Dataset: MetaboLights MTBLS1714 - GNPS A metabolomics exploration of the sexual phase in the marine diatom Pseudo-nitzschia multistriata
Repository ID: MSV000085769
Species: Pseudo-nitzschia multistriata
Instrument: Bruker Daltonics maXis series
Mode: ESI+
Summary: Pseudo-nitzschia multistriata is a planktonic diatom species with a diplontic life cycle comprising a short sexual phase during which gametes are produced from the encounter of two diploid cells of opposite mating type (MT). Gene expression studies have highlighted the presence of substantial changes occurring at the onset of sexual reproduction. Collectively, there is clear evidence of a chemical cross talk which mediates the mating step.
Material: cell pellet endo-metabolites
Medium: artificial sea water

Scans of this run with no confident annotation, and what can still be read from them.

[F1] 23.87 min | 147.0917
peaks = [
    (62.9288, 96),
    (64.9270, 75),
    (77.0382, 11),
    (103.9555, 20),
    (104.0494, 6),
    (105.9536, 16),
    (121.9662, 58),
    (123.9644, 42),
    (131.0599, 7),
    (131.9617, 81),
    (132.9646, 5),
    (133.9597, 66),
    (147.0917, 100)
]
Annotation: Likely inorganic or metal-containing ion. (p = 0.80)

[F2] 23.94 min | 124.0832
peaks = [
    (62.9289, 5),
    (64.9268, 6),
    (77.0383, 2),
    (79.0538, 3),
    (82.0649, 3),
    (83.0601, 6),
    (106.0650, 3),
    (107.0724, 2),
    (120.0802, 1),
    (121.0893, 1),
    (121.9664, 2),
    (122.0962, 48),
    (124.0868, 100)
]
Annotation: Unknown.

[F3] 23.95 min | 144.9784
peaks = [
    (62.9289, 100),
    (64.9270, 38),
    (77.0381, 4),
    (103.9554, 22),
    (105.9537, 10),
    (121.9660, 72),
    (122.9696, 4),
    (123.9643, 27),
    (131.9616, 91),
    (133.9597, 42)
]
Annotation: Likely inorganic or metal-containing ion. (p = 0.80)

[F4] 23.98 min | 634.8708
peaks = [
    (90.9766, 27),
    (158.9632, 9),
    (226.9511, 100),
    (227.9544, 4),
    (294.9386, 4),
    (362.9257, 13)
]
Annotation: Likely inorganic or metal-containing ion. (p = 0.80)

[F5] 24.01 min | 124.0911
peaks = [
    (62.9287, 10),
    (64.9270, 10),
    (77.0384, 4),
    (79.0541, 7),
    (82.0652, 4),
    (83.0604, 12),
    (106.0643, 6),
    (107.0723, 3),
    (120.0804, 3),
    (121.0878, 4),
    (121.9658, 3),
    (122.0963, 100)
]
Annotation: Unassigned.

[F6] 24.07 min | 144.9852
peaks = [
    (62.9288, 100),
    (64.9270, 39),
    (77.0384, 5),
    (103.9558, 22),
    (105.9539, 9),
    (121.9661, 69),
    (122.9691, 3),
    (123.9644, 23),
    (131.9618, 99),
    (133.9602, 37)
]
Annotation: Likely inorganic or metal-containing ion. (p = 0.80)

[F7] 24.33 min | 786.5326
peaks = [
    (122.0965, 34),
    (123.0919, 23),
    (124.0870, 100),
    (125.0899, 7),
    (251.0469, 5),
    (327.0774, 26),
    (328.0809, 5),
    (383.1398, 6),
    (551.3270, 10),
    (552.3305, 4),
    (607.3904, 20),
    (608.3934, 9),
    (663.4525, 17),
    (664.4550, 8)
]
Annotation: Small ions: 123.0919 C7H11N2+, 122.0965 C8H12N+.

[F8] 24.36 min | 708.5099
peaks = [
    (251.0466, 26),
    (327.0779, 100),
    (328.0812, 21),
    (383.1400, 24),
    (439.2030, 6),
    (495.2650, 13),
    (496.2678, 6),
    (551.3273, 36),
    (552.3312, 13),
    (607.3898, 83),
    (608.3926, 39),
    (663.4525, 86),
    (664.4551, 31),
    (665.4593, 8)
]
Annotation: Losses from the precursor: C2H7N to 663.4525. Ranked ion formulas (unconfirmed): C37H76NO7P2+ 0.31.

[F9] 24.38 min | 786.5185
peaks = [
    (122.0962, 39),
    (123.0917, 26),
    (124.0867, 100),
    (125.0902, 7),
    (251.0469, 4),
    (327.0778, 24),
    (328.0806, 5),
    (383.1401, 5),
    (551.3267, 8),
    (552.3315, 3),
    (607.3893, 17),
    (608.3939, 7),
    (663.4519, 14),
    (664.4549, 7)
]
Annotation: Small ions: 123.0917 C7H11N2+, 122.0962 C8H12N+.

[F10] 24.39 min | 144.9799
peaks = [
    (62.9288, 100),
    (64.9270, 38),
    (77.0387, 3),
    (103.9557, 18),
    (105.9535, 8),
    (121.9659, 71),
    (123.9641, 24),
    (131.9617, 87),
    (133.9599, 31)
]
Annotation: Likely inorganic or metal-containing ion. (p = 0.80)

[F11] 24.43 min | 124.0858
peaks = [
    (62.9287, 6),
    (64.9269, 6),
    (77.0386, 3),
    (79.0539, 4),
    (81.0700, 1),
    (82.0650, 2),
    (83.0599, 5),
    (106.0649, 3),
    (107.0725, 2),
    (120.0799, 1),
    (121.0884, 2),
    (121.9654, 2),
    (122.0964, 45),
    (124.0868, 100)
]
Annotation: Small ions: 83.0599 C4H7N2+, 79.0539 C6H7+, 77.0386 C6H5+.

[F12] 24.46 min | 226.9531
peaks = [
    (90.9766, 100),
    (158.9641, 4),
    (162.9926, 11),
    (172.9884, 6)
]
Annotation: Likely inorganic or metal-containing ion. (p = 0.80)

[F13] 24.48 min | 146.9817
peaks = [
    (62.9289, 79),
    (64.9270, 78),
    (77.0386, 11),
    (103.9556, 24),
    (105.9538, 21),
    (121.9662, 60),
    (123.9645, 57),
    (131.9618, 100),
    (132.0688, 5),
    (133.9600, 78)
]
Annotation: Likely inorganic or metal-containing ion. (p = 0.80)

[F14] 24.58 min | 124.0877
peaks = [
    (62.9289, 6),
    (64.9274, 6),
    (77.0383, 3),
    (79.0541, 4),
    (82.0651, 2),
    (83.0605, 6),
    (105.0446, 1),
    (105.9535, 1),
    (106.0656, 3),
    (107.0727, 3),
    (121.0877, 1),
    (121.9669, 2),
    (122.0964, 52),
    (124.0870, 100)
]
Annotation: Best ion formula, uncertain: C6H10N3+.

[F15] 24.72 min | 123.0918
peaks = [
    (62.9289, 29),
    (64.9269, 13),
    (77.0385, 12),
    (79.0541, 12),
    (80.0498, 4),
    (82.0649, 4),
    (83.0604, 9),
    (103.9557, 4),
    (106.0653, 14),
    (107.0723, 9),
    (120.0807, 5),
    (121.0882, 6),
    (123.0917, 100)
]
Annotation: Likely formula C7H10N2 ([M+H]+, ion C7H11N2+). (p = 0.88).
Fragment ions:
107.0723: C7H9N+•
106.0653: C7H8N+ loss of NH3
83.0604: C4H7N2+ loss of C3H4
82.0649: C5H8N+ loss of C2H3N
80.0498: C5H6N+ loss of C2H5N
79.0541: C6H7+ loss of CH4N2
77.0385: C6H5+ loss of CH6N2
Possible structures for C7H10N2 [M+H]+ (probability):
2,6-diaminotoluene, Cc1c(N)cccc1N: 0.16
2,3-Diaminotoluene, Cc1cccc(N)c1N: 0.13
3,4-Diaminotoluene, Cc1ccc(N)c(N)c1: 0.08
2,4-Diaminotoluene, Cc1ccc(N)cc1N: 0.05
not listed: 0.58
